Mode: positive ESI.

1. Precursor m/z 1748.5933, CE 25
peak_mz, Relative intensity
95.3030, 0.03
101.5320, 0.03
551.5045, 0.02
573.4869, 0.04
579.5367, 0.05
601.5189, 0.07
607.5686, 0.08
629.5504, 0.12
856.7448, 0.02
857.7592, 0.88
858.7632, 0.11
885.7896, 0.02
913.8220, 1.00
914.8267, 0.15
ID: Composition C110H212NaO12+; not identified further. This ion alone may not settle the call. Some main peaks are unassigned, so the spectrum may be mixed. Elutes at 17.8 min.

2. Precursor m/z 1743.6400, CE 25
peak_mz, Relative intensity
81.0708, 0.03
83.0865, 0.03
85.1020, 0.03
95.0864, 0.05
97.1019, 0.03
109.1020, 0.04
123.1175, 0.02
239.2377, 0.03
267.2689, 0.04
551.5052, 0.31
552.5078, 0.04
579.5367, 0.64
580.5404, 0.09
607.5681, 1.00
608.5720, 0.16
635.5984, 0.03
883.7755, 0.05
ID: Composition C110H216NO12+; not identified further. This ion alone may not settle the call. Some main peaks are unassigned, so the spectrum may be mixed. Elutes at 17.8 min.

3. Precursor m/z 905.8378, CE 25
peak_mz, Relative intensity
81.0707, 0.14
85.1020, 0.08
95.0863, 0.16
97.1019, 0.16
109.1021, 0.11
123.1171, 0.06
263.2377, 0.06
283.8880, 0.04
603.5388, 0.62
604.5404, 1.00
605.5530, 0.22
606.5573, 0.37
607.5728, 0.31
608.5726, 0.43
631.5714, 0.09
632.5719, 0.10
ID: Composition C57H110NO6+; not identified further. What was isolated is the M+1 isotope of that ion. Elutes at 17.9 min.

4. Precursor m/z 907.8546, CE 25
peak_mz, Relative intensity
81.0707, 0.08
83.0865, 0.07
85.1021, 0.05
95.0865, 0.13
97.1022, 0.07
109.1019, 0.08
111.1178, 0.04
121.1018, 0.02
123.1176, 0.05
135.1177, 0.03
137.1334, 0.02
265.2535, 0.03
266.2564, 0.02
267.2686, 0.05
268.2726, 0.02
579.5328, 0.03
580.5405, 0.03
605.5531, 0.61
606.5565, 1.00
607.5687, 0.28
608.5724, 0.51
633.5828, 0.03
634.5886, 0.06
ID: Composition C57H112NO6+; not identified further. What was isolated is the M+1 isotope of that ion. Elutes at 17.9 min.

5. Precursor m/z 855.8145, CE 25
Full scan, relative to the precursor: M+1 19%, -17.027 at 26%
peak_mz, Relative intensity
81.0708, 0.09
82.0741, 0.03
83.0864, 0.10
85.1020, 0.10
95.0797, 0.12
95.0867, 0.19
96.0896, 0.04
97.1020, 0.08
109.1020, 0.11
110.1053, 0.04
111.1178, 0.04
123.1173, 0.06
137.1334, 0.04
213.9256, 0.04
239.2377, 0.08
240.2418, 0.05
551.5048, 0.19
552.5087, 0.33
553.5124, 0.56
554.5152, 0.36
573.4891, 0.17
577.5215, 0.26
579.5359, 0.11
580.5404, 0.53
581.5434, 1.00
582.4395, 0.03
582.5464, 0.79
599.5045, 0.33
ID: Low-mass fragments fit 123.1173 C9H15+, 109.1020 C8H13+, 97.1020 C7H13+, 95.0867 C7H11+, 85.1020 C6H13+, 83.0864 C6H11+, 81.0708 C6H9+. Elutes at 17.9 min.

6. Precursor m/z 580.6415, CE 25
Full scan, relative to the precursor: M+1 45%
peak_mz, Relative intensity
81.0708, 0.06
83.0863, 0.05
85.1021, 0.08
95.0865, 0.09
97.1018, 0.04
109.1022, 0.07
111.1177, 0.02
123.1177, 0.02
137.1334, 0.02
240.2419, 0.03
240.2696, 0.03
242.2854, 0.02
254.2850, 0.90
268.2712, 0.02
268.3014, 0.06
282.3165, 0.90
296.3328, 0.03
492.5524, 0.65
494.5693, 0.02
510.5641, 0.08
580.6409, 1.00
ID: Composition C39H82NO+; not identified further. Elutes at 17.9 min.

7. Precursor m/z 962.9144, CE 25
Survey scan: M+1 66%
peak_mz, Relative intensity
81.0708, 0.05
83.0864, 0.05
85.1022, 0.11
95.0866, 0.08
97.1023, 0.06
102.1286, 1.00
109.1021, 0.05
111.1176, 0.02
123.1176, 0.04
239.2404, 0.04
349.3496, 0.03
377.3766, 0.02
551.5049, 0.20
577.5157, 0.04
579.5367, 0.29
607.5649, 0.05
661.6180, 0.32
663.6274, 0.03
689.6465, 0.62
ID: Tentative composition C61H120NO6+. Elutes at 17.9 min.
Annotated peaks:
- m/z 81.0708 C6H9+
- m/z 83.0864 C6H11+
- m/z 85.1022 C6H13+
- m/z 95.0866 C7H11+
- m/z 97.1023 C7H13+
- m/z 109.1021 C8H13+
- m/z 123.1176 C9H15+
- m/z 661.6180 C43H81O4+

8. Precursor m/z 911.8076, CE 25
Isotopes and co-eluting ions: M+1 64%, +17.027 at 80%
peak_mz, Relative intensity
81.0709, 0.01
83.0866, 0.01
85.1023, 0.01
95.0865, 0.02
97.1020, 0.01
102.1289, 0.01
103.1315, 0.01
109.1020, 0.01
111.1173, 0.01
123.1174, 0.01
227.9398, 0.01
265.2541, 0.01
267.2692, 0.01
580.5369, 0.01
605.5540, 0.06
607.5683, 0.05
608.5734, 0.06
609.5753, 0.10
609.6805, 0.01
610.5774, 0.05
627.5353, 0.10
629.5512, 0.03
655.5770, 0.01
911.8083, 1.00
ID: Tentative composition C57H108NaO6+. Elutes at 17.9 min.
Annotated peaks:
- m/z 81.0709 C6H9+
- m/z 83.0866 C6H11+
- m/z 85.1023 C6H13+
- m/z 95.0865 C7H11+
- m/z 97.1020 C7H13+
- m/z 109.1020 C8H13+
- m/z 111.1173 C8H15+
- m/z 123.1174 C9H15+
- m/z 265.2541 C18H33O+
- m/z 607.5683 C37H76NaO4+
- m/z 627.5353 C39H72NaO4+
- m/z 629.5512 C39H74NaO4+
- m/z 911.8083 C57H108NaO6+ (precursor)

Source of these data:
Sample origin: Mus musculus
Instrument: Thermo Q Exactive Plus Orbitrap
Study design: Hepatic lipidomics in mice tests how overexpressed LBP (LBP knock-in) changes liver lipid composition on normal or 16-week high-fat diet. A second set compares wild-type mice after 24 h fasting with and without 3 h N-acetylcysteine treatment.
Time: 16 weeks
Genotype: wild type
Material: liver
Method: positive mode, reversed phase C18
Treatment: normal diet
Study: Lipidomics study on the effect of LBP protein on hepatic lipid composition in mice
